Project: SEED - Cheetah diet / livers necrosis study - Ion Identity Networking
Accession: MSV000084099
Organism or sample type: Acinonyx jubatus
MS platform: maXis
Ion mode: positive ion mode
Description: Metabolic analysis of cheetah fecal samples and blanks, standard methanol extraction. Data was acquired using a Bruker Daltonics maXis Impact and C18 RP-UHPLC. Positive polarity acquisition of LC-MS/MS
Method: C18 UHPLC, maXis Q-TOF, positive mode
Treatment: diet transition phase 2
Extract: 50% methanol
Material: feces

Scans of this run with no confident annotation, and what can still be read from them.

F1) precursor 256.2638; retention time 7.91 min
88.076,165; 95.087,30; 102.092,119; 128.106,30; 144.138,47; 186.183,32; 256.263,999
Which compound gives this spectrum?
Likely Palmitamide, CCCCCCCCCCCCCCCC(N)=O or a close isomer (C16H33NO, [M+H]+). Class: Fatty Acyls.
Possible structures for C16H33NO [M+H]+ (probability): Palmitamide, CCCCCCCCCCCCCCCC(N)=O 0.72; something else 0.28
Peaks: 88.076: C4H10NO+; 102.092: C5H12NO+; 144.138: C8H18NO+; 256.263: C16H34NO+ precursor

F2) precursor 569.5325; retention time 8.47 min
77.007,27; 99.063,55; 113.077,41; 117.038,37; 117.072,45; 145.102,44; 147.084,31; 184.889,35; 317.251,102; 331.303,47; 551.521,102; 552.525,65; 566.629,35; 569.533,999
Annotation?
Likely inorganic or metal-containing ion. This scan alone may not settle the call.

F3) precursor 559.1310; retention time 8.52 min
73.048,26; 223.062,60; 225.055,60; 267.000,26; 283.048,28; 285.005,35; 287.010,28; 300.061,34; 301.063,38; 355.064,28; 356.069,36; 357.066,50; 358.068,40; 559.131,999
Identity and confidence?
Likely siloxane background ion. This scan alone may not settle the call.

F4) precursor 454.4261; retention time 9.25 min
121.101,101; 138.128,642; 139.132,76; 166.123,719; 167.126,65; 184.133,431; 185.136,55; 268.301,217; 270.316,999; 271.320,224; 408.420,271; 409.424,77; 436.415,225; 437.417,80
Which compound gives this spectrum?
Tentatively 10-(octadecylamino)-10-oxodecanoic acid, CCCCCCCCCCCCCCCCCCNC(=O)CCCCCCCCC(=O)O or a related isomer (C28H55NO3, [M+H]+). Class: Fatty Acyls.
Possible structures for C28H55NO3 [M+H]+ (probability): 10-(octadecylamino)-10-oxodecanoic acid, CCCCCCCCCCCCCCCCCCNC(=O)CCCCCCCCC(=O)O 0.69; something else 0.31
Peaks: 121.101: C9H13+; 138.128: C9H16N+; 166.123: C10H16NO+; 184.133: C10H18NO2+; 270.316: C18H40N+; 408.420: C27H54NO+; 436.415: C28H54NO2+

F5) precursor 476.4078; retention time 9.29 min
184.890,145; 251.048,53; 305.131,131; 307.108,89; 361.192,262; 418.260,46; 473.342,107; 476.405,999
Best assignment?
Ion formula C28H55NNaO3+; adduct and structure open. Another ion of the same compound would help confirm this.

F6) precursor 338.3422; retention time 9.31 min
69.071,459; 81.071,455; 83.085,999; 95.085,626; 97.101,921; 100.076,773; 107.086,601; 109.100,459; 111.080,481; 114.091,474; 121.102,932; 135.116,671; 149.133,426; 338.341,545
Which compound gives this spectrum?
C22H44NO+; most likely C22H43NO as [M+H]+. No structure assigned. Class: Fatty Acyls.
Peaks: 69.071: C5H9+; 81.071: C6H9+; 83.085: C6H11+; 95.085: C7H11+; 97.101: C7H13+; 100.076: C5H10NO+; 107.086: C8H11+; 109.100: C8H13+; 111.080: C7H11O+; 114.091: C6H12NO+; 121.102: C9H13+; 135.116: C10H15+; 149.133: C11H17+; 338.341: C22H44NO+ precursor

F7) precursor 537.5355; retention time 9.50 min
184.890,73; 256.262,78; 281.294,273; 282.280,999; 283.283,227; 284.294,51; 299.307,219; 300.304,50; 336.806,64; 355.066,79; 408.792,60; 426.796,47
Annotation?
Tentatively N-[2-(hexadecanoylamino)ethyl]hexadecanamide, CCCCCCCCCCCCCCCC(=O)NCCNC(=O)CCCCCCCCCCCCCCC or a related isomer (C34H68N2O2, [M+H]+). Class: Fatty Acyls.
Possible structures for C34H68N2O2 [M+H]+ (probability): N-[2-(hexadecanoylamino)ethyl]hexadecanamide, CCCCCCCCCCCCCCCC(=O)NCCNC(=O)CCCCCCCCCCCCCCC 0.63; something else 0.37
Peaks: 281.294: C18H37N2+; 282.280: C18H36NO+; 284.294: C18H38NO+

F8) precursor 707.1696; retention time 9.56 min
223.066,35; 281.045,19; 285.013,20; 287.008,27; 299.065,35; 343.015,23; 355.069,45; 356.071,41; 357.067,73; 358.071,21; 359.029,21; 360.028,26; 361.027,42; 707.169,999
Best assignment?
Likely siloxane background ion. This scan alone may not settle the call.

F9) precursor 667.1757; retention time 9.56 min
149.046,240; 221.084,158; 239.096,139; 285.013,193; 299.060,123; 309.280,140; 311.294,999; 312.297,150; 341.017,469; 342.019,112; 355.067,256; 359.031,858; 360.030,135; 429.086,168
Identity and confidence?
Likely siloxane background ion.

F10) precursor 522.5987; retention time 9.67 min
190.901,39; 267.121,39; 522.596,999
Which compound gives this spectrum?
Best ion formula, uncertain: C36H76N+. This scan alone may not settle the call.

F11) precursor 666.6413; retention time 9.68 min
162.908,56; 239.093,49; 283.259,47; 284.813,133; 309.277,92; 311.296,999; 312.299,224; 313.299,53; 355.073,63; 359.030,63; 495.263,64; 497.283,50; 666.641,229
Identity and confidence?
Likely siloxane background ion. This scan alone may not settle the call.

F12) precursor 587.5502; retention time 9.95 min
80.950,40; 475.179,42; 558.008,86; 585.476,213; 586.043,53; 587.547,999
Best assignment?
Ion formula C36H72N2NaO2+; adduct and structure open. Another ion of the same compound would help confirm this.

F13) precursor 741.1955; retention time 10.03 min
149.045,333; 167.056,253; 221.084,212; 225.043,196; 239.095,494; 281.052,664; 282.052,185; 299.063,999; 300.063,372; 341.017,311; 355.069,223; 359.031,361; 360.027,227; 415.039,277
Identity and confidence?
Low-mass fragments fit 149.045 C5H9O5+. No confident formula. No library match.

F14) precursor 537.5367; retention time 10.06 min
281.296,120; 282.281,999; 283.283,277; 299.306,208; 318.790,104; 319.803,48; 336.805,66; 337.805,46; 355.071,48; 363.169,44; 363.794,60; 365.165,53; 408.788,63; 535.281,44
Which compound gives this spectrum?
Ion formula C34H69N2O2+; adduct and structure open. This scan alone may not settle the call.

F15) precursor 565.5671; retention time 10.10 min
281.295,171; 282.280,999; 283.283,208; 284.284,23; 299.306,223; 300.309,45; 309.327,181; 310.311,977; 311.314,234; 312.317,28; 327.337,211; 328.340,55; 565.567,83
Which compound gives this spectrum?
Likely N-[2-(hexadecanoylamino)ethyl]octadecanamide, CCCCCCCCCCCCCCCCCC(=O)NCCNC(=O)CCCCCCCCCCCCCCC or a close isomer (C36H72N2O2, [M+H]+). Class: Fatty Acyls.
Possible structures for C36H72N2O2 [M+H]+ (probability): N-[2-(hexadecanoylamino)ethyl]octadecanamide, CCCCCCCCCCCCCCCCCC(=O)NCCNC(=O)CCCCCCCCCCCCCCC 0.73; something else 0.27
Peaks: 281.295: C18H37N2+; 282.280: C18H36NO+; 299.306: C18H39N2O+; 309.327: C20H41N2+; 310.311: C20H40NO+; 327.337: C20H43N2O+; 565.567: C36H73N2O2+ precursor

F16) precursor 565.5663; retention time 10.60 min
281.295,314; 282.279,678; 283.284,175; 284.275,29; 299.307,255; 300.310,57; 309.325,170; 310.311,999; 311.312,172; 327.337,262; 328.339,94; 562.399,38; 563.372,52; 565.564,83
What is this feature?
Likely N-[2-(hexadecanoylamino)ethyl]octadecanamide, CCCCCCCCCCCCCCCCCC(=O)NCCNC(=O)CCCCCCCCCCCCCCC or a close isomer (C36H72N2O2, [M+H]+). Class: Fatty Acyls.
Possible structures for C36H72N2O2 [M+H]+ (probability): N-[2-(hexadecanoylamino)ethyl]octadecanamide, CCCCCCCCCCCCCCCCCC(=O)NCCNC(=O)CCCCCCCCCCCCCCC 0.73; something else 0.27
Peaks: 281.295: C18H37N2+; 282.279: C18H36NO+; 310.311: C20H40NO+; 327.337: C20H43N2O+; 565.564: C36H73N2O2+ precursor

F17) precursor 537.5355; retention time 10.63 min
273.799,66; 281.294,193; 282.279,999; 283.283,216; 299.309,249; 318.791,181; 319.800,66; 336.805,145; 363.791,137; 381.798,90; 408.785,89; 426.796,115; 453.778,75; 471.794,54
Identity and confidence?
Tentatively N-[2-(hexadecanoylamino)ethyl]hexadecanamide, CCCCCCCCCCCCCCCC(=O)NCCNC(=O)CCCCCCCCCCCCCCC or a related isomer (C34H68N2O2, [M+H]+).

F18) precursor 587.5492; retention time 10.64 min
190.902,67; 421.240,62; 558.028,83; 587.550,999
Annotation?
Ion formula C36H72N2NaO2+; adduct and structure open. Another ion of the same compound would help confirm this.

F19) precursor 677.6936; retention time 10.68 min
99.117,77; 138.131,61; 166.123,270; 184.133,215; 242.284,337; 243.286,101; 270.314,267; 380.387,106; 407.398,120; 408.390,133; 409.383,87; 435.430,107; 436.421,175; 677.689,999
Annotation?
Low-mass fragments fit 166.123 C10H16NO+, 99.117 C7H15+. No confident formula. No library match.

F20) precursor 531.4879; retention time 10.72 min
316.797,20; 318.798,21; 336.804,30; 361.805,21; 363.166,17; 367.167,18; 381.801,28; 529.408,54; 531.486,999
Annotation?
Ion formula C32H64N2NaO2+; adduct and structure open. Another ion of the same compound would help confirm this.

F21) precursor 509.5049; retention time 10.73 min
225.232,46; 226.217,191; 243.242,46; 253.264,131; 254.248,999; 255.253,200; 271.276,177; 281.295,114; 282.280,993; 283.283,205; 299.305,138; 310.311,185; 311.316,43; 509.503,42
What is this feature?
Tentatively N-[2-(tetradecanoylamino)ethyl]hexadecanamide, CCCCCCCCCCCCCCCC(=O)NCCNC(=O)CCCCCCCCCCCCC or a related isomer (C32H64N2O2, [M+H]+). Class: Fatty Acyls.
Possible structures for C32H64N2O2 [M+H]+ (probability): N-[2-(tetradecanoylamino)ethyl]hexadecanamide, CCCCCCCCCCCCCCCC(=O)NCCNC(=O)CCCCCCCCCCCCC 0.50; something else 0.50
Peaks: 225.232: C14H29N2+; 226.217: C14H28NO+; 253.264: C16H33N2+; 254.248: C16H32NO+; 281.295: C18H37N2+; 282.280: C18H36NO+; 299.305: C18H39N2O+; 310.311: C20H40NO+; 509.503: C32H65N2O2+ precursor

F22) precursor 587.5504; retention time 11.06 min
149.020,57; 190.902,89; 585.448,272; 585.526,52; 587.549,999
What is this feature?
Likely inorganic or metal-containing ion. This scan alone may not settle the call.

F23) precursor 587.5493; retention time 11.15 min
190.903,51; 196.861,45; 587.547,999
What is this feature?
Likely inorganic or metal-containing ion. This scan alone may not settle the call.

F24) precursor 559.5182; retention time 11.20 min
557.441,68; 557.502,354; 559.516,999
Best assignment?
Likely inorganic or metal-containing ion. This scan alone may not settle the call.

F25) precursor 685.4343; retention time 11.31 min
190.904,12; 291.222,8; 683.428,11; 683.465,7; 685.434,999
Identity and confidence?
Ion formula C42H63NaO4P+; adduct and structure open. Another ion of the same compound would help confirm this.

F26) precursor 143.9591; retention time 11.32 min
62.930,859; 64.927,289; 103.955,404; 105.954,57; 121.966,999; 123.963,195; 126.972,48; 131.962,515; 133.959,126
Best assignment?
Likely inorganic or metal-containing ion.

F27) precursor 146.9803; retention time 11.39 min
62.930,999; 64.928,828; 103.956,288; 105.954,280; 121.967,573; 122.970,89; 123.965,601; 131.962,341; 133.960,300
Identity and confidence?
Likely inorganic or metal-containing ion.

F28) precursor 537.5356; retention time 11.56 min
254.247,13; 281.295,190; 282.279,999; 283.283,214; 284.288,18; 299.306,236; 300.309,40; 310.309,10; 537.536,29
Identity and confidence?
Tentatively N-[2-(hexadecanoylamino)ethyl]hexadecanamide, CCCCCCCCCCCCCCCC(=O)NCCNC(=O)CCCCCCCCCCCCCCC or a related isomer (C34H68N2O2, [M+H]+). Class: Fatty Acyls.
Possible structures for C34H68N2O2 [M+H]+ (probability): N-[2-(hexadecanoylamino)ethyl]hexadecanamide, CCCCCCCCCCCCCCCC(=O)NCCNC(=O)CCCCCCCCCCCCCCC 0.68; something else 0.32
Peaks: 281.295: C18H37N2+; 282.279: C18H36NO+; 299.306: C18H39N2O+; 537.536: C34H69N2O2+ precursor

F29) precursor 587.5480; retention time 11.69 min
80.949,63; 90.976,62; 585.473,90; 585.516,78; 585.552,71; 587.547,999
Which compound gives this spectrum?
Likely inorganic or metal-containing ion.
